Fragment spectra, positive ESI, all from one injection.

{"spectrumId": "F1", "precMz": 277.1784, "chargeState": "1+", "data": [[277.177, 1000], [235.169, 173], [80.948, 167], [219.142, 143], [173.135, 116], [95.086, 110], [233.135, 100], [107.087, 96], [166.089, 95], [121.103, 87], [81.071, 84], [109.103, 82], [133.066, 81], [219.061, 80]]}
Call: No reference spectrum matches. Formula: undetermined. Retention 277 s.

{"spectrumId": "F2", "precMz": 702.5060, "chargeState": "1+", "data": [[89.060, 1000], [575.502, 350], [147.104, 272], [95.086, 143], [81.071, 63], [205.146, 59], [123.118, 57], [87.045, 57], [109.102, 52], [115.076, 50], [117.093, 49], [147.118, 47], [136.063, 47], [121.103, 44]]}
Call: Ion formula probably C38H73NO8P+. A better scan would help confirm this. Retention 278 s.
Annotated peaks: 81.071 C6H9+; 87.045 C4H7O2+; 95.086 C7H11+; 109.102 C8H13+; 115.076 C6H11O2+; 575.502 C37H67O4+

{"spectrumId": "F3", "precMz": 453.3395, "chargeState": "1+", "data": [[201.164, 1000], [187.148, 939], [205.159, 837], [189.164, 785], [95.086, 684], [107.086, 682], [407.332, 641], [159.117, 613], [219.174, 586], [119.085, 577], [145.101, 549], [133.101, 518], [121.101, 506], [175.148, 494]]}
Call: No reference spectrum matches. Ranked ion formulas (unconfirmed): C27H49O3S+ 0.30. Low-mass fragments fit 159.117 C12H15+, 145.101 C11H13+, 133.101 C10H13+, 121.101 C9H13+, 119.085 C9H11+, 107.086 C8H11+, 95.086 C7H11+. Retention 278 s.

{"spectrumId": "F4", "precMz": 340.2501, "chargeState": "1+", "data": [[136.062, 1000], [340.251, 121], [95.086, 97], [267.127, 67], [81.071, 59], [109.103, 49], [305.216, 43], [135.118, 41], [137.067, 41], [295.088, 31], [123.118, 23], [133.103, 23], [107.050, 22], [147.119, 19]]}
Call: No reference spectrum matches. Formula: undetermined. Low-mass fragments fit 136.062 C5H6N5+, 95.086 C7H11+. Commonly read as 136.062 (protonated adenine), though other structures fit. Retention 278 s.

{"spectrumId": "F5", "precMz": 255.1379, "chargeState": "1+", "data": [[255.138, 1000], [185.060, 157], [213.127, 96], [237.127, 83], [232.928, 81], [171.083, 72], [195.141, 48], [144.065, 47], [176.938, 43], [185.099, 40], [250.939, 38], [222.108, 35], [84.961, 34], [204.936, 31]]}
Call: C17H19O2+; most likely C17H18O2 as [M+H]+. No structure assigned. Retention 279 s.

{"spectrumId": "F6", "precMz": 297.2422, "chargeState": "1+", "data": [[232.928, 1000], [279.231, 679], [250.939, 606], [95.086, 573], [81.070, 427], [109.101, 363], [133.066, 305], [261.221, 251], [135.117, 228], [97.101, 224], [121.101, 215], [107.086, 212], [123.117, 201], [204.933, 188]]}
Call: Ion formula C18H33O3+; adduct and structure open. Retention 280 s.
Annotated peaks: 81.070 C6H9+; 95.086 C7H11+; 97.101 C7H13+; 107.086 C8H11+; 109.101 C8H13+; 121.101 C9H13+; 123.117 C9H15+; 135.117 C10H15+; 261.221 C18H29O+ loss of 2 H2O; 279.231 C18H31O2+ loss of H2O

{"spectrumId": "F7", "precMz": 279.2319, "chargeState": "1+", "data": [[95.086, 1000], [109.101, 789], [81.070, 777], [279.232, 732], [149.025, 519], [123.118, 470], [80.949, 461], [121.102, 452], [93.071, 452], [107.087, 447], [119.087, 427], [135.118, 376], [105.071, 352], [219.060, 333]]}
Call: Ion formula C18H31O2+; adduct and structure open. A better scan would help confirm this. Retention 280 s.

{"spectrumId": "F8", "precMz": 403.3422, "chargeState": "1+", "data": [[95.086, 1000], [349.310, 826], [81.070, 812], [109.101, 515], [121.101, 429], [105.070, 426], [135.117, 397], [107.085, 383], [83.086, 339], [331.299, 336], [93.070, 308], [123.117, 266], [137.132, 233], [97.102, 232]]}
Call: C23H47O5+; most likely C23H46O5 as [M+H]+. No structure assigned. Retention 280 s.
Annotated peaks: 81.070 C6H9+; 83.086 C6H11+; 93.070 C7H9+; 95.086 C7H11+; 105.070 C8H9+; 107.085 C8H11+; 109.101 C8H13+; 121.101 C9H13+; 123.117 C9H15+; 135.117 C10H15+; 137.132 C10H17+; 331.299 C23H39O+ loss of H8O4; 349.310 C23H41O2+ loss of 3 H2O

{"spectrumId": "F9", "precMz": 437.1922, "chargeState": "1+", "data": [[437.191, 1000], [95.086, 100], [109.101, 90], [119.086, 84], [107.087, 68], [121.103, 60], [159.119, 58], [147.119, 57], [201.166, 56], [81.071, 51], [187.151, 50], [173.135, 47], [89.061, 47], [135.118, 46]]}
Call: Ion formula probably C24H30NaO6+. A better scan would help confirm this. Retention 281 s.

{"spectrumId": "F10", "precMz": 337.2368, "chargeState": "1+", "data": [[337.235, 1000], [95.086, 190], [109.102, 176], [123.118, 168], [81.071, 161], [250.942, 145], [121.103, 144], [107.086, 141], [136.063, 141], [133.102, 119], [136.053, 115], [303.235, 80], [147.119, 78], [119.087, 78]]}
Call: Ion formula C18H34NaO4+; adduct and structure open. This ion alone may not settle the call. Retention 282 s.

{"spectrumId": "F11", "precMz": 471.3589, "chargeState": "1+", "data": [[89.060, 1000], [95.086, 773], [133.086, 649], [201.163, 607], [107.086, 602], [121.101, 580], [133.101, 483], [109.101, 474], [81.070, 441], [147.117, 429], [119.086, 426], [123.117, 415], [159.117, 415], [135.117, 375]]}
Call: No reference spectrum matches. Formula: undetermined. Low-mass fragments fit 159.117 C12H15+, 147.117 C11H15+, 135.117 C10H15+, 133.101 C10H13+, 133.086 C6H13O3+, 123.117 C9H15+, 121.101 C9H13+, 119.086 C9H11+, 109.101 C8H13+, 107.086 C8H11+, 95.086 C7H11+, 89.060 C4H9O2+, 81.070 C6H9+. Commonly read as 133.086 (polyethylene glycol unit), 89.060 (polyethylene glycol unit), though other structures fit. Retention 283 s.

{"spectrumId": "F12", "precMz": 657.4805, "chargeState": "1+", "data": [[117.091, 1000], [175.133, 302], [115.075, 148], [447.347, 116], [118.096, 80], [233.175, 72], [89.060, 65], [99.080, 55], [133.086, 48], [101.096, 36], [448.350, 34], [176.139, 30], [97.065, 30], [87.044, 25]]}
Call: Likely PPG (11), CC(O)COC(C)COC(C)COC(C)COC(C)COC(C)COC(C)COC(C)COC(C)COC(C)COC(C)CO (C33H68O12, [M+H]+). Retention 283 s.
Annotated peaks: 89.060 C4H9O2+ (*COC(C)CO); 99.080 C6H11O+; 115.075 C6H11O2+; 117.091 C6H13O2+; 133.086 C6H13O3+; 175.133 C9H19O3+; 233.175 C12H25O4+
Structure candidates for C33H68O12 [M+H]+, most likely first: PPG (11), CC(O)COC(C)COC(C)COC(C)COC(C)COC(C)COC(C)COC(C)COC(C)COC(C)COC(C)CO 88%; none of these 12%

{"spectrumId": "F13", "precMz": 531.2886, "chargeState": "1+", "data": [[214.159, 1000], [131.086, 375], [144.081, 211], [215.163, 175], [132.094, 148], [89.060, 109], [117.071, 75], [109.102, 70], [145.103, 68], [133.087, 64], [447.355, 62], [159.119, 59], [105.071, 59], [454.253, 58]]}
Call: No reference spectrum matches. Formula: undetermined. Low-mass fragments fit 144.081 C10H10N+, 131.086 C10H11+, 89.060 C4H9O2+. Retention 283 s.

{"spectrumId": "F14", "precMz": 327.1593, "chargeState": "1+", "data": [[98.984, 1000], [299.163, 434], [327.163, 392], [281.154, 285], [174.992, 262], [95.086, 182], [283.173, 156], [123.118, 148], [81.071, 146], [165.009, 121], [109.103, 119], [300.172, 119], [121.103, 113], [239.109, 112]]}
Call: Ion formula C20H23O4+; adduct and structure open. A better scan would help confirm this. Retention 284 s.

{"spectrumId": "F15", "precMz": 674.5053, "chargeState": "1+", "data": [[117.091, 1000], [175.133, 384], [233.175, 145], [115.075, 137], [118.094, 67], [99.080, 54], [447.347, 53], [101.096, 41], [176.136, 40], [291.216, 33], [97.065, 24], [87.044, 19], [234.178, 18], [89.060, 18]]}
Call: Likely PPG (11), CC(O)COC(C)COC(C)COC(C)COC(C)COC(C)COC(C)COC(C)COC(C)COC(C)COC(C)CO (C33H68O12, [M+NH4]+). Likely class: Organooxygen compounds. Retention 284 s.
Annotated peaks: 99.080 C6H11O+; 101.096 C6H13O+; 115.075 C6H11O2+; 117.091 C6H13O2+; 175.133 C9H19O3+; 233.175 C12H25O4+
Structure candidates for C33H68O12 [M+NH4]+, most likely first: PPG (11), CC(O)COC(C)COC(C)COC(C)COC(C)COC(C)COC(C)COC(C)COC(C)COC(C)COC(C)CO 71%; none of these 29%

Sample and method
Sample origin: Zea mays
MS platform: Q-Exactive
Preparation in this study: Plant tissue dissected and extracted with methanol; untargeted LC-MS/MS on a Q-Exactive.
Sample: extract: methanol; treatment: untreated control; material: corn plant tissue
Title: Corn-Bacillus Interaction V
Keywords: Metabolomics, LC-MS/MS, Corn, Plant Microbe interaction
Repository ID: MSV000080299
